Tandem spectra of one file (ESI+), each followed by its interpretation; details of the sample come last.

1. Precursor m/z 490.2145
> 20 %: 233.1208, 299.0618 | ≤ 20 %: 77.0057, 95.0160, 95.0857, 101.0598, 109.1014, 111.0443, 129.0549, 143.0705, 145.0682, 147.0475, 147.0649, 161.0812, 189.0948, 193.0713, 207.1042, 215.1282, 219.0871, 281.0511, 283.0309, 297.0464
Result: By mass alone: 161.0812 C7H13O4+, 143.0705 C7H11O3+, 129.0549 C6H9O3+, 111.0443 C6H7O2+, 101.0598 C5H9O2+. No confident formula. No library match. Eluted at 10.9 min.

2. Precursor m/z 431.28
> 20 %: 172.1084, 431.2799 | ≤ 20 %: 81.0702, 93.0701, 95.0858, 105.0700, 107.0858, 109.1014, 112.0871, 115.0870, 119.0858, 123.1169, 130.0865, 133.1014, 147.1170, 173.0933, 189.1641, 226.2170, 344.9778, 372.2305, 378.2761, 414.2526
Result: By mass alone: 172.1084 C7H14N3O2+, 147.1170 C11H15+, 133.1014 C10H13+, 130.0865 C6H12NO2+, 123.1169 C9H15+, 119.0858 C9H11+, 115.0870 C5H11N2O+, 112.0871 C5H10N3+, 109.1014 C8H13+, 107.0858 C8H11+, 105.0700 C8H9+, 95.0858 C7H11+, 93.0701 C7H9+, 81.0702 C6H9+. No confident formula. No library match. Eluted at 9.3 min.

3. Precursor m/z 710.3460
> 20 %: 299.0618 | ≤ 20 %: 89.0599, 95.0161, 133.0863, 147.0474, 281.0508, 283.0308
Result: By mass alone: 133.0863 C6H13O3+, 89.0599 C4H9O2+. Often a marker: 89.0599 (polyethylene glycol unit); isomers are possible. No confident formula. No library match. Eluted at 10.9 min.

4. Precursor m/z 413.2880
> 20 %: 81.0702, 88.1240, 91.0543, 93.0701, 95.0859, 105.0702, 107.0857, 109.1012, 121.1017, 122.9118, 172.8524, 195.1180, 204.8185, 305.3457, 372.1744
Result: Tentative composition C26H38NO3+. What was isolated is the M+1 isotope of that ion. Confidence 0.53. Eluted at 11.2 min.

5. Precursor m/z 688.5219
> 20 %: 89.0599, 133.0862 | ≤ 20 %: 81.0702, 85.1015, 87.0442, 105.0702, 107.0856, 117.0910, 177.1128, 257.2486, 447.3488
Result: By mass alone: 133.0862 C6H13O3+, 117.0910 C6H13O2+, 107.0856 C8H11+, 105.0702 C8H9+, 89.0599 C4H9O2+, 87.0442 C4H7O2+, 85.1015 C6H13+, 81.0702 C6H9+. Often a marker: 133.0862 (polyethylene glycol unit), 89.0599 (polyethylene glycol unit); isomers are possible. No confident formula. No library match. Eluted at 10.8 min.

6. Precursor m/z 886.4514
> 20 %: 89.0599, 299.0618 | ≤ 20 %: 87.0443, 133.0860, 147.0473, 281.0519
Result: By mass alone: 133.0860 C6H13O3+, 89.0599 C4H9O2+. Often a marker: 133.0860 (polyethylene glycol unit), 89.0599 (polyethylene glycol unit); isomers are possible. No confident formula. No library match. Eluted at 10.8 min.

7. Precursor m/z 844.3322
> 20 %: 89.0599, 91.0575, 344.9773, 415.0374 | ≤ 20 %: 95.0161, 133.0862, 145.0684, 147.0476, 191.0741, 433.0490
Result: By mass alone: 133.0862 C6H13O3+, 89.0599 C4H9O2+. Often a marker: 89.0599 (polyethylene glycol unit); isomers are possible. No confident formula. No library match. Eluted at 11.3 min.

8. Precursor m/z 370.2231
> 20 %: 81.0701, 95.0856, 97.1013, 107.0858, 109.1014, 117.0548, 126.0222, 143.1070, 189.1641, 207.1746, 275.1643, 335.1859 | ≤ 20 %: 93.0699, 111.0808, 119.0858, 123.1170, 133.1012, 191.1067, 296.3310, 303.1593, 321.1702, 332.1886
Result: By mass alone: 143.1070 C8H15O2+, 133.1012 C10H13+, 123.1170 C9H15+, 119.0858 C9H11+, 117.0548 C5H9O3+, 111.0808 C7H11O+, 109.1014 C8H13+, 107.0858 C8H11+, 97.1013 C7H13+, 95.0856 C7H11+, 93.0699 C7H9+, 81.0701 C6H9+. No confident formula. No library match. Eluted at 9.3 min.

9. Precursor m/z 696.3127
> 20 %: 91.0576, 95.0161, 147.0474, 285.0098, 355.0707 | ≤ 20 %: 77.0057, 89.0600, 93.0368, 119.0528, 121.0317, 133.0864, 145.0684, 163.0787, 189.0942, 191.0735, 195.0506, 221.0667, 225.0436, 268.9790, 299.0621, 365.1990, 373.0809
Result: By mass alone: 133.0864 C6H13O3+, 89.0600 C4H9O2+. No confident formula. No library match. Eluted at 11.3 min.

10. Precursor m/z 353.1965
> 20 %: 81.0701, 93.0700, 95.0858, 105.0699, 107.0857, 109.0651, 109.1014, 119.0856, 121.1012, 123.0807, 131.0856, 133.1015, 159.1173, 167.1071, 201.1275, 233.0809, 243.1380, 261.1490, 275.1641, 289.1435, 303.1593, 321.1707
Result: By mass alone: 167.1071 C10H15O2+, 159.1173 C12H15+, 133.1015 C10H13+, 131.0856 C10H11+, 123.0807 C8H11O+, 121.1012 C9H13+, 119.0856 C9H11+, 109.1014 C8H13+, 109.0651 C7H9O+, 107.0857 C8H11+, 105.0699 C8H9+, 95.0858 C7H11+, 93.0700 C7H9+, 81.0701 C6H9+. No confident formula. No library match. Eluted at 9.5 min.

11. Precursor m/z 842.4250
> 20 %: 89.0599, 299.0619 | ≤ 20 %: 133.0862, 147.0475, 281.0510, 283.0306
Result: Reads as siloxane background ion. Confidence 0.95. Eluted at 10.8 min.

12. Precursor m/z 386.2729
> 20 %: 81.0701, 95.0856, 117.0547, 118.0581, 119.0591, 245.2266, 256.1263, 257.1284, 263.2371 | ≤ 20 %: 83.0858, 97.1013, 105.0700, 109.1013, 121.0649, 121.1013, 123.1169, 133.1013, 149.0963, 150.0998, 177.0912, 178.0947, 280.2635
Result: By mass alone: 149.0963 C10H13O+, 133.1013 C10H13+, 123.1169 C9H15+, 121.1013 C9H13+, 121.0649 C8H9O+, 117.0547 C5H9O3+, 109.1013 C8H13+, 105.0700 C8H9+, 97.1013 C7H13+, 95.0856 C7H11+, 83.0858 C6H11+, 81.0701 C6H9+. No confident formula. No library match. Eluted at 10.8 min.

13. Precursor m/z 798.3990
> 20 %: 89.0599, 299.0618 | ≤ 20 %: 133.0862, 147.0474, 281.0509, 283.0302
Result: Reads as siloxane background ion. Confidence 0.95. Eluted at 10.8 min.

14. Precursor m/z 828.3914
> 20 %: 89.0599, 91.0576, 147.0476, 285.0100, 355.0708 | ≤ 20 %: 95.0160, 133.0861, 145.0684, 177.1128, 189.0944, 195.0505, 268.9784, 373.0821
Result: By mass alone: 133.0861 C6H13O3+, 89.0599 C4H9O2+. Often a marker: 89.0599 (polyethylene glycol unit); isomers are possible. No confident formula. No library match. Eluted at 11.3 min.

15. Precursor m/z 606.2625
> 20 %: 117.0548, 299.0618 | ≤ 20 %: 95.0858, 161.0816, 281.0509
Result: By mass alone: 161.0816 C7H13O4+, 117.0548 C5H9O3+. No confident formula. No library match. Eluted at 11.1 min.

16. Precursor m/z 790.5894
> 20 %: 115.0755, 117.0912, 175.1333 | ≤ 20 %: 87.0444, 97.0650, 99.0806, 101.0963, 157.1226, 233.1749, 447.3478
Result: By mass alone: 157.1226 C9H17O2+, 117.0912 C6H13O2+, 115.0755 C6H11O2+, 101.0963 C6H13O+, 99.0806 C6H11O+, 87.0444 C4H7O2+. No confident formula. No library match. Eluted at 10.1 min.

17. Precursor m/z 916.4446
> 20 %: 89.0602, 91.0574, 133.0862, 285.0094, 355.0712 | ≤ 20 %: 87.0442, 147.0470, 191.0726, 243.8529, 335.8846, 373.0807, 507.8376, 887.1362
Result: By mass alone: 133.0862 C6H13O3+, 89.0602 C4H9O2+. Often a marker: 133.0862 (polyethylene glycol unit), 89.0602 (polyethylene glycol unit); isomers are possible. No confident formula. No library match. Eluted at 11.2 min.

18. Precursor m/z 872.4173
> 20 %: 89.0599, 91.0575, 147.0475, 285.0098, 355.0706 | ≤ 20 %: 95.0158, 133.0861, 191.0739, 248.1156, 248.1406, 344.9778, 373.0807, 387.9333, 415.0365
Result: Reads as siloxane background ion. Confidence 0.95. Eluted at 11.3 min.

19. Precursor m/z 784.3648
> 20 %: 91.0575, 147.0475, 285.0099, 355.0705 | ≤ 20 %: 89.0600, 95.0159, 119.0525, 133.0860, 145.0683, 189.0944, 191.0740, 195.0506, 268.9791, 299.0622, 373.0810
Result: By mass alone: 133.0860 C6H13O3+, 89.0600 C4H9O2+. Often a marker: 89.0600 (polyethylene glycol unit); isomers are possible. No confident formula. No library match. Eluted at 11.3 min.

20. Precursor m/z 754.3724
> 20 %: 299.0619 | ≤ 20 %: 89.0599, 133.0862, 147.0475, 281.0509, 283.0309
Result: Reads as siloxane background ion. Confidence 0.95. Eluted at 10.9 min.

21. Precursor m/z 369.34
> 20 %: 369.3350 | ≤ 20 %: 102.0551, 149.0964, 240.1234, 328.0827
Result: By mass alone: 149.0964 C10H13O+, 102.0551 C4H8NO2+. No confident formula. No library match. Eluted at 10.2 min.

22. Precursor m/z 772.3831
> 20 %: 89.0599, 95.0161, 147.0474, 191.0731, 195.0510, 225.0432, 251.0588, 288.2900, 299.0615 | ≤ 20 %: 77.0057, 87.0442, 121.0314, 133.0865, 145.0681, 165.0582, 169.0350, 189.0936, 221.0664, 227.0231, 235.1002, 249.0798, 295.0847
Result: By mass alone: 133.0865 C6H13O3+, 89.0599 C4H9O2+, 87.0442 C4H7O2+. Often a marker: 133.0865 (polyethylene glycol unit), 89.0599 (polyethylene glycol unit); isomers are possible. No confident formula. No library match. Eluted at 9.3 min.

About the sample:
Source given for the study: environmental samples
Acquired on: Q Exactive
Preparation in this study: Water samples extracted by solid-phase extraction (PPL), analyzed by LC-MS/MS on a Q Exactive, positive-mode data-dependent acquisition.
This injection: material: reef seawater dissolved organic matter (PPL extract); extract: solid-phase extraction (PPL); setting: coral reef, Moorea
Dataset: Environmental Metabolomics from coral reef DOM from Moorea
